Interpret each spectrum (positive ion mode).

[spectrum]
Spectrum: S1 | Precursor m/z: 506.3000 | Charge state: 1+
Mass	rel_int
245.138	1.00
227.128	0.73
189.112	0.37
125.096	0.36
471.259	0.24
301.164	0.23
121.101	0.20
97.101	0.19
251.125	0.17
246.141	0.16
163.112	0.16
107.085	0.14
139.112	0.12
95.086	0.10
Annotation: Tentative composition C24H44NO10+. Estimated probability 0.56. RT 3.9 min.
Peaks: m/z 471.259 C24H39O9+ (loss of H2O + NH3); m/z 301.164 C15H25O6+; m/z 251.125 C14H19O4+; m/z 245.138 C12H21O5+; m/z 227.128 C12H19O4+; m/z 189.112 C9H17O4+; m/z 163.112 C11H15O+; m/z 139.112 C9H15O+; m/z 107.085 C8H11+; m/z 97.101 C7H13+; m/z 95.086 C7H11+

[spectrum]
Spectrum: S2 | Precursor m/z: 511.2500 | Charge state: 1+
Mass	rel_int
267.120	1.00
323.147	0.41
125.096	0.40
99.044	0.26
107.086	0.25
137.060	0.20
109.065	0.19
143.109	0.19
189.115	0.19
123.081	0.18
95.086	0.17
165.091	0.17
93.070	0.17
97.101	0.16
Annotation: Tentative composition C24H40NaO10+. Estimated probability 0.88. RT 3.9 min.
Peaks: m/z 165.091 C10H13O2+; m/z 137.060 C8H9O2+; m/z 109.065 C7H9O+; m/z 107.086 C8H11+; m/z 99.044 C5H7O2+; m/z 97.101 C7H13+; m/z 95.086 C7H11+; m/z 93.070 C7H9+

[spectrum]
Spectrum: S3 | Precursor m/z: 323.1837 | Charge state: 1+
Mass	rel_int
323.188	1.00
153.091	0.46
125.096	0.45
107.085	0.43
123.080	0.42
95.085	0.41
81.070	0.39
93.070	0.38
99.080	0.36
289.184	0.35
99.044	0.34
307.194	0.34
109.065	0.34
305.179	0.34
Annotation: Tentative composition C18H27O5+. This scan alone may not settle the call. Estimated probability 0.73. RT 3.9 min.
Peaks: m/z 323.188 precursor; m/z 153.091 C9H13O2+; m/z 109.065 C7H9O+; m/z 107.085 C8H11+; m/z 99.080 C6H11O+; m/z 99.044 C5H7O2+; m/z 95.085 C7H11+; m/z 93.070 C7H9+; m/z 81.070 C6H9+

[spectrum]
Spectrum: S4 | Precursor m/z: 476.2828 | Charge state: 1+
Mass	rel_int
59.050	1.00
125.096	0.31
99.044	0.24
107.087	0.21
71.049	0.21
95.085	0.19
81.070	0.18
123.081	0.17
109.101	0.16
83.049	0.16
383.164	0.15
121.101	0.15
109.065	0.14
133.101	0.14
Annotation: C23H42NO9+; most likely C23H38O9 as [M+NH4]+. No structure assigned. Estimated probability 0.75. RT 3.9 min.
Peaks: m/z 133.101 C10H13+; m/z 109.101 C8H13+; m/z 109.065 C7H9O+; m/z 107.087 C8H11+; m/z 99.044 C5H7O2+; m/z 95.085 C7H11+; m/z 83.049 C5H7O+; m/z 81.070 C6H9+; m/z 71.049 C4H7O+; m/z 59.050 C3H7O+

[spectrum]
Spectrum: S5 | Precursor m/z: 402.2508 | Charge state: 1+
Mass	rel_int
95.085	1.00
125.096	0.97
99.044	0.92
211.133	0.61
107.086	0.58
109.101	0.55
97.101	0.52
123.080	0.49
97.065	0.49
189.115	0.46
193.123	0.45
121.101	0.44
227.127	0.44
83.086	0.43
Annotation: Tentative composition C20H36NO7+. This ion alone may not settle the call. Estimated probability 0.82. RT 3.9 min.
Peaks: m/z 227.127 C12H19O4+; m/z 211.133 C12H19O3+; m/z 193.123 C12H17O2+; m/z 109.101 C8H13+; m/z 107.086 C8H11+; m/z 99.044 C5H7O2+; m/z 97.101 C7H13+; m/z 97.065 C6H9O+; m/z 95.085 C7H11+; m/z 83.086 C6H11+

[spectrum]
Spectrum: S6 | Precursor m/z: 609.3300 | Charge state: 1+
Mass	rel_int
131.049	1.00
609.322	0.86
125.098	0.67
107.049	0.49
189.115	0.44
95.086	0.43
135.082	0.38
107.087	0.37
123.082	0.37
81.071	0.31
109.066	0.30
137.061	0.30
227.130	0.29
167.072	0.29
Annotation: Tentative composition C32H49O11+. This ion alone may not settle the call. Estimated probability 0.81. RT 3.9 min.
Peaks: m/z 609.322 precursor; m/z 137.061 C8H9O2+; m/z 131.049 C9H7O+; m/z 109.066 C7H9O+; m/z 107.087 C8H11+; m/z 107.049 C7H7O+; m/z 95.086 C7H11+; m/z 81.071 C6H9+

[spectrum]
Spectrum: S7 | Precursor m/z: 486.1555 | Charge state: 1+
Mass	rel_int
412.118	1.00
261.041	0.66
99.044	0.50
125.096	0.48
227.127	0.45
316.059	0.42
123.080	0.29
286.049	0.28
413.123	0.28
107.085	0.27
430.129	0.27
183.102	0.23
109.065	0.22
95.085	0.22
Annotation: Candidate ion formulas, none certain: C28H24NO7+ (100% of fragment height). RT 3.9 min.

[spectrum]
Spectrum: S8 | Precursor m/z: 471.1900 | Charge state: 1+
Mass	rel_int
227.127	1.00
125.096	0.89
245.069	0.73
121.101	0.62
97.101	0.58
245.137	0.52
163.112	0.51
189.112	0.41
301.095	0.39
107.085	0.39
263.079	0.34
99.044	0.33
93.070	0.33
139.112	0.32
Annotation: By mass alone: 97.101 C7H13+. RT 3.9 min.

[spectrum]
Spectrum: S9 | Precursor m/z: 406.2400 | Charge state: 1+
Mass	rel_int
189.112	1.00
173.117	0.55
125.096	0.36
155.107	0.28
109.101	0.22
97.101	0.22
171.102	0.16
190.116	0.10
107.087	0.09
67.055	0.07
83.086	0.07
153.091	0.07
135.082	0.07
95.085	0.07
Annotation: Tentative composition C19H36NO8+. This scan alone may not settle the call. Estimated probability 0.51. RT 3.9 min.
Peaks: m/z 189.112 C9H17O4+; m/z 173.117 C9H17O3+; m/z 171.102 C9H15O3+; m/z 155.107 C9H15O2+; m/z 153.091 C9H13O2+; m/z 109.101 C8H13+; m/z 107.087 C8H11+; m/z 97.101 C7H13+; m/z 95.085 C7H11+; m/z 83.086 C6H11+; m/z 67.055 C5H7+

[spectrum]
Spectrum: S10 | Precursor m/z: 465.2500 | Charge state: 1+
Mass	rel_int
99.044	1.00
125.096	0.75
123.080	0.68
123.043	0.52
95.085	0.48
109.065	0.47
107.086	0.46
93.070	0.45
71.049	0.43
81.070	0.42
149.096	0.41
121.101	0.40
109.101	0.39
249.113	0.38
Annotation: Tentative composition C23H38NaO8+. This ion alone may not settle the call. Estimated probability 0.68. RT 3.9 min.
Peaks: m/z 249.113 C14H17O4+; m/z 149.096 C10H13O+; m/z 109.101 C8H13+; m/z 109.065 C7H9O+; m/z 107.086 C8H11+; m/z 99.044 C5H7O2+; m/z 95.085 C7H11+; m/z 93.070 C7H9+; m/z 81.070 C6H9+; m/z 71.049 C4H7O+

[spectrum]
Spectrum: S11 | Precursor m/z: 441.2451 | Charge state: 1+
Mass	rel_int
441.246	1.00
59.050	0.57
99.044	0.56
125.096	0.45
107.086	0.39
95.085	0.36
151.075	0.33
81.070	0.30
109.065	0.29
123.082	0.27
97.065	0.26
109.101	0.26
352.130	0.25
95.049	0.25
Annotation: Tentative composition C23H37O8+. May be an in-source fragment. Estimated probability 0.62. RT 4.0 min.
Peaks: m/z 441.246 precursor; m/z 151.075 C9H11O2+; m/z 109.101 C8H13+; m/z 109.065 C7H9O+; m/z 107.086 C8H11+; m/z 99.044 C5H7O2+; m/z 97.065 C6H9O+; m/z 95.085 C7H11+; m/z 95.049 C6H7O+; m/z 81.070 C6H9+; m/z 59.050 C3H7O+

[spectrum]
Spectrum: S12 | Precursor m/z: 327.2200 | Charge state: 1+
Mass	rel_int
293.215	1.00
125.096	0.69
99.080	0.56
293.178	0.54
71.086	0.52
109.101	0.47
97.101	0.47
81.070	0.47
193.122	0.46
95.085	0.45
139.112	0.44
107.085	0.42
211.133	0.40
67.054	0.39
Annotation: Tentative composition C18H31O5+. This scan alone may not settle the call. Estimated probability 0.82. RT 4.0 min.
Peaks: m/z 211.133 C12H19O3+; m/z 193.122 C12H17O2+; m/z 139.112 C9H15O+; m/z 109.101 C8H13+; m/z 107.085 C8H11+; m/z 99.080 C6H11O+; m/z 97.101 C7H13+; m/z 95.085 C7H11+; m/z 81.070 C6H9+; m/z 71.086 C5H11+; m/z 67.054 C5H7+

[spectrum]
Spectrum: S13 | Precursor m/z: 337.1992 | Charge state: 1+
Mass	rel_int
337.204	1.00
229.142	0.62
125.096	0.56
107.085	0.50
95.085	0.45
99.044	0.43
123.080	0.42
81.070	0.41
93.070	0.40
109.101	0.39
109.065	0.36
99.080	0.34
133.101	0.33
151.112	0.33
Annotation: Tentative composition C19H29O5+. The call may need more than this one scan. Estimated probability 0.51. RT 4.0 min.
Peaks: m/z 337.204 precursor; m/z 229.142 C12H21O4+; m/z 151.112 C10H15O+; m/z 133.101 C10H13+; m/z 109.101 C8H13+; m/z 109.065 C7H9O+; m/z 107.085 C8H11+; m/z 99.080 C6H11O+; m/z 99.044 C5H7O2+; m/z 95.085 C7H11+; m/z 93.070 C7H9+; m/z 81.070 C6H9+

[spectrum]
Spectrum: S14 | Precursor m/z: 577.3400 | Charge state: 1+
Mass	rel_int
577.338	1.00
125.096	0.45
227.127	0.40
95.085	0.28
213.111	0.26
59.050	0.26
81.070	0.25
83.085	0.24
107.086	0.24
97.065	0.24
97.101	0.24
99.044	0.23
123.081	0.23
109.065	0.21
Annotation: By mass alone: 107.086 C8H11+, 97.101 C7H13+, 83.085 C6H11+, 59.050 C3H7O+. RT 4.0 min.

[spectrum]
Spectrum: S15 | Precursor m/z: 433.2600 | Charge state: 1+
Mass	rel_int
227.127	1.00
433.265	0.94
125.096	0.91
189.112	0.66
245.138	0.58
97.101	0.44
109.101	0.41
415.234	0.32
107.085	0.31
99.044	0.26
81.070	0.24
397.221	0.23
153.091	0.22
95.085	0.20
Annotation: By mass alone: 97.101 C7H13+. Candidate ion formulas, none certain: C25H37O6+ (87% of fragment height). RT 4.0 min.

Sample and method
Sample origin: Homo sapiens
Acquired on: Q Exactive
Preparation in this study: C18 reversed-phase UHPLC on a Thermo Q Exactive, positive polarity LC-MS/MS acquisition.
Sample: material: feces; method: C18 RP-UHPLC, positive mode, Q Exactive
Data set: ONR HumanStudy
